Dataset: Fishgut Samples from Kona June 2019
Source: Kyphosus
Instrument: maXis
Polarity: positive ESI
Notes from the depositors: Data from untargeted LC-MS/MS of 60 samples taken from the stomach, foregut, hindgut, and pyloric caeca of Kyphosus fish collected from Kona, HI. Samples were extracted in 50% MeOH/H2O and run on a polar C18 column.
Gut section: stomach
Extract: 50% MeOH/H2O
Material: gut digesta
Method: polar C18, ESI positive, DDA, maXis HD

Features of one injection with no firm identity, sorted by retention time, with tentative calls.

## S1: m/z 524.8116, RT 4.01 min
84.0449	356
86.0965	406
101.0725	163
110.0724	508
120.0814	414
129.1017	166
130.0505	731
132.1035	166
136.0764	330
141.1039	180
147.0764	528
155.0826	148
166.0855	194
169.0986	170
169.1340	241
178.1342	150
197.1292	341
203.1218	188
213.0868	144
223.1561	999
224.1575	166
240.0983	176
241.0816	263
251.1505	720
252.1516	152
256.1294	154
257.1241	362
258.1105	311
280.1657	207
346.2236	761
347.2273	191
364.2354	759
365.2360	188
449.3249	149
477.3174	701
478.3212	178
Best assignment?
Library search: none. No confident formula. Low-mass fragments fit 147.0764 C5H11N2O3+, 136.0764 C8H10NO+, 130.0505 C5H8NO3+, 120.0814 C8H10N+, 86.0965 C5H12N+, 84.0449 C4H6NO+. Possible markers: 136.0764 (tyrosine immonium), 120.0814 (phenylalanine immonium), 86.0965 (leucine or isoleucine immonium).

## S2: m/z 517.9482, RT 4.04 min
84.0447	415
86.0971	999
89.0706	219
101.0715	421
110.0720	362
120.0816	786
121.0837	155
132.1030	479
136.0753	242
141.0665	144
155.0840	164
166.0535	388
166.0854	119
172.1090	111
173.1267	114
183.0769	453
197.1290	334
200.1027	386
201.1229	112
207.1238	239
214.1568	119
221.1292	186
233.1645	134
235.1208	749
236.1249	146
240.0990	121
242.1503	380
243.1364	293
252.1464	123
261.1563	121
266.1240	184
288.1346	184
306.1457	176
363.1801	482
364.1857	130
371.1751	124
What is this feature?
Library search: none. No confident formula. Low-mass fragments fit 141.0665 C6H9N2O2+, 132.1030 C6H14NO2+, 120.0816 C8H10N+, 101.0715 C4H9N2O+, 89.0706 C3H9N2O+, 86.0971 C5H12N+, 84.0447 C4H6NO+. Possible markers: 120.0816 (phenylalanine immonium), 86.0971 (leucine or isoleucine immonium), 84.0447 (glutamate or glutamine fragment).

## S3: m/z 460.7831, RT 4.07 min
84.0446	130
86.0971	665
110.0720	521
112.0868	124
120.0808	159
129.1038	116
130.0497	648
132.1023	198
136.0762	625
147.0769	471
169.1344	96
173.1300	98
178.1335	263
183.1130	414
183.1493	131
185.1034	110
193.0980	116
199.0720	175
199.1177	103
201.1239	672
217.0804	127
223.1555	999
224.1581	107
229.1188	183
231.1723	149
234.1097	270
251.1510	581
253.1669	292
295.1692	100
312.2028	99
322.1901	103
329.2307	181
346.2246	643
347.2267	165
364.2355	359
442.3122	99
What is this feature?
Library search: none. No confident formula. Low-mass fragments fit 169.1344 C9H17N2O+, 147.0769 C5H11N2O3+, 130.0497 C5H8NO3+, 120.0808 C8H10N+, 112.0868 C5H10N3+, 86.0971 C5H12N+, 84.0446 C4H6NO+. Possible markers: 120.0808 (phenylalanine immonium), 86.0971 (leucine or isoleucine immonium).

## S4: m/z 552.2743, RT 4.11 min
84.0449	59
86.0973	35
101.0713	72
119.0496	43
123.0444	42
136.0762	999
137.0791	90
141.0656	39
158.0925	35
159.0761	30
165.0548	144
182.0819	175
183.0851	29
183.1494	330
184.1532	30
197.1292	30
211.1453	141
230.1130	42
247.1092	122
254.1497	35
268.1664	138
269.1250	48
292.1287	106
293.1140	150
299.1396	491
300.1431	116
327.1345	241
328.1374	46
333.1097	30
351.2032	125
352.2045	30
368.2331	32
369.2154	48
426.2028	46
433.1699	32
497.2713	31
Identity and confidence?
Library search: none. No confident formula. Low-mass fragments fit 101.0713 C4H9N2O+, 84.0449 C4H6NO+.

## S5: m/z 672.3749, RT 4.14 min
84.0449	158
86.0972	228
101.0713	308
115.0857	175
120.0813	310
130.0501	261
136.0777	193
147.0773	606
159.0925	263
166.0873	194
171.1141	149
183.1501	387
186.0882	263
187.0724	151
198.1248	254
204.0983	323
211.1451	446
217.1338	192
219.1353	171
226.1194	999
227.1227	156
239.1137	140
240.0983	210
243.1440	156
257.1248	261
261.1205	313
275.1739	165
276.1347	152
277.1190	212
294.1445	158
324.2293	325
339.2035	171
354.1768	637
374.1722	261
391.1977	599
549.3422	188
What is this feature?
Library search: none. No confident formula. Low-mass fragments fit 159.0925 C10H11N2+, 130.0501 C5H8NO3+, 120.0813 C8H10N+, 101.0713 C4H9N2O+, 86.0972 C5H12N+, 84.0449 C4H6NO+. Possible markers: 159.0925 (tryptophan immonium), 120.0813 (phenylalanine immonium), 86.0972 (leucine or isoleucine immonium).

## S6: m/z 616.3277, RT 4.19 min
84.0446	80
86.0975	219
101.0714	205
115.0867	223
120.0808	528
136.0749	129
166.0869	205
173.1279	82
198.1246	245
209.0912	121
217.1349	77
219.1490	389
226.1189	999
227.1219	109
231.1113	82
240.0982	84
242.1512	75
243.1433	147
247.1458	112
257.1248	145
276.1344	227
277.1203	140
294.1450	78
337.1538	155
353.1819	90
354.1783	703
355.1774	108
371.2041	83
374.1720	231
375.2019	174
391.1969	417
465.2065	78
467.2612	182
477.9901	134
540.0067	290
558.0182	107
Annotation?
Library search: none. No confident formula. Low-mass fragments fit 120.0808 C8H10N+, 115.0867 C5H11N2O+, 101.0714 C4H9N2O+, 86.0975 C5H12N+, 84.0446 C4H6NO+. Possible markers: 120.0808 (phenylalanine immonium), 86.0975 (leucine or isoleucine immonium).

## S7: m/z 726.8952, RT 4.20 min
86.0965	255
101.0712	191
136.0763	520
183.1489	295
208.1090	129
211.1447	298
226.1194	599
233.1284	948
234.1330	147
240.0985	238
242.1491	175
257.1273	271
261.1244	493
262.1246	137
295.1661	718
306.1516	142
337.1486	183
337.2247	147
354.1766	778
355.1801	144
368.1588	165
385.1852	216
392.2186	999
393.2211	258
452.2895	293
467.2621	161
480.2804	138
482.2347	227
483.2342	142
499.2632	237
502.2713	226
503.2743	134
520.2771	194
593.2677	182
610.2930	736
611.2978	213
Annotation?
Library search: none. No confident formula. Low-mass fragments fit 136.0763 C8H10NO+, 101.0712 C4H9N2O+, 86.0965 C5H12N+. Possible markers: 136.0763 (tyrosine immonium), 86.0965 (leucine or isoleucine immonium).

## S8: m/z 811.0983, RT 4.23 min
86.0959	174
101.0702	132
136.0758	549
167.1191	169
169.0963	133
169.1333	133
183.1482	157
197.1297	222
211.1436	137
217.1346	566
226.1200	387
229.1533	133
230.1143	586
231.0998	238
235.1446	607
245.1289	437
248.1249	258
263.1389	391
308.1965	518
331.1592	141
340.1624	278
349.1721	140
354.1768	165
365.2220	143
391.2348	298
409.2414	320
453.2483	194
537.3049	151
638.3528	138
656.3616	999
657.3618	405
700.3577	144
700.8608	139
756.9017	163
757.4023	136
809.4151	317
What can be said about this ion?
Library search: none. No confident formula. Low-mass fragments fit 167.1191 C9H15N2O+, 86.0959 C5H12N+. Possible markers: 86.0959 (leucine or isoleucine immonium).

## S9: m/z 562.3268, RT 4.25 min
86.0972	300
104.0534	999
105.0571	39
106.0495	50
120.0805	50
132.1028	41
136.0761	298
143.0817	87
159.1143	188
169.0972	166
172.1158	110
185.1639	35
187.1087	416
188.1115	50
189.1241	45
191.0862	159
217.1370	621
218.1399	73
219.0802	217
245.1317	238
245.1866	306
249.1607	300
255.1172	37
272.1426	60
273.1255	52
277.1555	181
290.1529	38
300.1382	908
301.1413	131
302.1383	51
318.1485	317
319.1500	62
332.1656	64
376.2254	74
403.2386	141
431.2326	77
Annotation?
Best ion formula, uncertain: C25H48N5O7S+. Class: Carboxylic acids and derivatives.
Peak assignments: 431.2326 C19H35N4O5S+ (C6H13NO2 lost); 403.2386 C18H35N4O4S+ (C7H13NO3 lost); 332.1656 C14H26N3O4S+; 318.1485 C13H24N3O4S+; 277.1555 C15H21N2O3+; 273.1255 C15H17N2O3+; 272.1426 C12H22N3O2S+; 249.1607 C14H21N2O2+; 245.1866 C12H25N2O3+; 217.1370 C10H21N2OS+; 189.1241 C8H17N2O3+; 187.1087 C8H15N2O3+; 172.1158 C9H18NS+; 169.0972 C8H13N2O2+; 159.1143 C7H15N2O2+; 143.0817 C6H11N2O2+; 136.0761 C8H10NO+; 132.1028 C6H14NO2+; 120.0805 C8H10N+; 106.0495 C3H8NO3+; 104.0534 C4H10NS+; 86.0972 C5H12N+

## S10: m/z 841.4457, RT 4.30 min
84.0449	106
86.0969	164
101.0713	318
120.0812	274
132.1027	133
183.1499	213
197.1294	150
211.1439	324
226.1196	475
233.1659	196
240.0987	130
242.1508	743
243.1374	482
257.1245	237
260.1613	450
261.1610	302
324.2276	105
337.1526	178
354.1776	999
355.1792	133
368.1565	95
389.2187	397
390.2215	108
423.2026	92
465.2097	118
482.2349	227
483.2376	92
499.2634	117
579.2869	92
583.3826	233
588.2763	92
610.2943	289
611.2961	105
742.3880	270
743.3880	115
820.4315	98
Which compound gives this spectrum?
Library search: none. No confident formula. Low-mass fragments fit 132.1027 C6H14NO2+, 120.0812 C8H10N+, 101.0713 C4H9N2O+, 86.0969 C5H12N+, 84.0449 C4H6NO+. Possible markers: 120.0812 (phenylalanine immonium), 86.0969 (leucine or isoleucine immonium).

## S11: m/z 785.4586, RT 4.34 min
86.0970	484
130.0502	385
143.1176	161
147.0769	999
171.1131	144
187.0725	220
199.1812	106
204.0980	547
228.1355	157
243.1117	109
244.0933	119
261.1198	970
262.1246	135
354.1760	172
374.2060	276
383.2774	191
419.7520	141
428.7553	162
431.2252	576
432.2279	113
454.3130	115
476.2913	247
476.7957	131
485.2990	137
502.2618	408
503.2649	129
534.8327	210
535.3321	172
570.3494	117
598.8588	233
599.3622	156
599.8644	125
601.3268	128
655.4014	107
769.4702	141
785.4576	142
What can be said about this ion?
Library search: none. No confident formula. Low-mass fragments fit 147.0769 C5H11N2O3+, 130.0502 C5H8NO3+, 86.0970 C5H12N+. Possible markers: 86.0970 (leucine or isoleucine immonium).

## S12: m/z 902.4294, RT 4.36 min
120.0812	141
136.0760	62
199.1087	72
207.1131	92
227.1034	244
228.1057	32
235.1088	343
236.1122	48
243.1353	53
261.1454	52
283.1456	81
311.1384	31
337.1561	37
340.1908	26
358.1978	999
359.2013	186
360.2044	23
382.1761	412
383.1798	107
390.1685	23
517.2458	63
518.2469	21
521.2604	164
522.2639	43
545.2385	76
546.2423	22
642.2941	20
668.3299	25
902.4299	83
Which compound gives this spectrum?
[M+H]+ of C46H59N7O12; a weak lead is CC(C)CC(NC(=O)C(CCC(=O)O)NC(=O)C1CCCN1C(=O)C(Cc1ccc(O)cc1)NC(=O)C(Cc1ccccc1)NC(=O)C(Cc1ccc(O)cc1)NC(=O)C(C)N)C(=O)O or something close to it. Class: Polypeptides.
Possible structures for C46H59N7O12 [M+H]+ (probability): CC(C)CC(NC(=O)C(CCC(=O)O)NC(=O)C1CCCN1C(=O)C(Cc1ccc(O)cc1)NC(=O)C(Cc1ccccc1)NC(=O)C(Cc1ccc(O)cc1)NC(=O)C(C)N)C(=O)O, p=0.40; something else, p=0.60
Peak assignments: 902.4299 C46H60N7O12+ (precursor); 358.1978 C16H28N3O6+; 283.1456 C17H19N2O2+; 235.1088 C12H15N2O3+; 227.1034 C10H15N2O4+; 207.1131 C11H15N2O2+; 199.1087 C9H15N2O3+; 136.0760 C8H10NO+; 120.0812 C8H10N+

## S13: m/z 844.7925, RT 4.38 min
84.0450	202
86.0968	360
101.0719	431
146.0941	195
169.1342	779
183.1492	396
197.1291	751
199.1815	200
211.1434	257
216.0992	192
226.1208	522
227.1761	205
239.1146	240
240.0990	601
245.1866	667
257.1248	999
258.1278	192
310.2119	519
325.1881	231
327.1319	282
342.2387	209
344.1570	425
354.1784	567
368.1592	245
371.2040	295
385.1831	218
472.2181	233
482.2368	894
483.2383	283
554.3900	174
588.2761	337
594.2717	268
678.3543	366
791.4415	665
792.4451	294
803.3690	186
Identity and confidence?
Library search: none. No confident formula. Low-mass fragments fit 101.0719 C4H9N2O+, 86.0968 C5H12N+, 84.0450 C4H6NO+. Possible markers: 86.0968 (leucine or isoleucine immonium), 84.0450 (glutamate or glutamine fragment).

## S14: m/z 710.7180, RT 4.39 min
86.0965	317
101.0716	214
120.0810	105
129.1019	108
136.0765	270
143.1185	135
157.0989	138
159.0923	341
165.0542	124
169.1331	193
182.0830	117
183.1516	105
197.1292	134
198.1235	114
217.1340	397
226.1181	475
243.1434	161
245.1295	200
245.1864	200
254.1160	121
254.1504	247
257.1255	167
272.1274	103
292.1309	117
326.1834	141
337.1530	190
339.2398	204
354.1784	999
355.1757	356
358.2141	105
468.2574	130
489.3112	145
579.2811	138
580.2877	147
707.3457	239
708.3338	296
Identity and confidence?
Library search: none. No confident formula. Low-mass fragments fit 159.0923 C10H11N2+, 143.1185 C7H15N2O+, 136.0765 C8H10NO+, 120.0810 C8H10N+, 101.0716 C4H9N2O+, 86.0965 C5H12N+. Possible markers: 159.0923 (tryptophan immonium), 136.0765 (tyrosine immonium), 86.0965 (leucine or isoleucine immonium).

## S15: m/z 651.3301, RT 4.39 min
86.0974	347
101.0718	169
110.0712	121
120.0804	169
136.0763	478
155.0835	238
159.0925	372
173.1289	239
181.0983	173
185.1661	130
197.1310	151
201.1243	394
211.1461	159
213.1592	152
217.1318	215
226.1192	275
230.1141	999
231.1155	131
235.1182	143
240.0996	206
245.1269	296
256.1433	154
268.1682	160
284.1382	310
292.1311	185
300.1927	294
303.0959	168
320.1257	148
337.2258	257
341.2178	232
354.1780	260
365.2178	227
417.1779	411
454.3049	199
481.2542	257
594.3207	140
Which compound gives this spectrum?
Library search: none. No confident formula. Low-mass fragments fit 159.0925 C10H11N2+, 136.0763 C8H10NO+, 120.0804 C8H10N+, 110.0712 C5H8N3+, 101.0718 C4H9N2O+, 86.0974 C5H12N+. Possible markers: 159.0925 (tryptophan immonium), 136.0763 (tyrosine immonium), 120.0804 (phenylalanine immonium).

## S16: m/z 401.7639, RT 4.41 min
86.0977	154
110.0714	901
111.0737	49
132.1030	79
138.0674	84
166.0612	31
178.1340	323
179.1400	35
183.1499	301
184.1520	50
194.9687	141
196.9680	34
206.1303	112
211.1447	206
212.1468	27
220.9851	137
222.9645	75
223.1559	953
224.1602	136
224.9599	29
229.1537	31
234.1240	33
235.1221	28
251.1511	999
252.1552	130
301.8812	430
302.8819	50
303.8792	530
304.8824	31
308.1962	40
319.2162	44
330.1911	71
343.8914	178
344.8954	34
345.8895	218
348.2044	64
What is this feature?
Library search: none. No confident formula. Low-mass fragments fit 132.1030 C6H14NO2+, 110.0714 C5H8N3+. Possible markers: 110.0714 (histidine immonium).
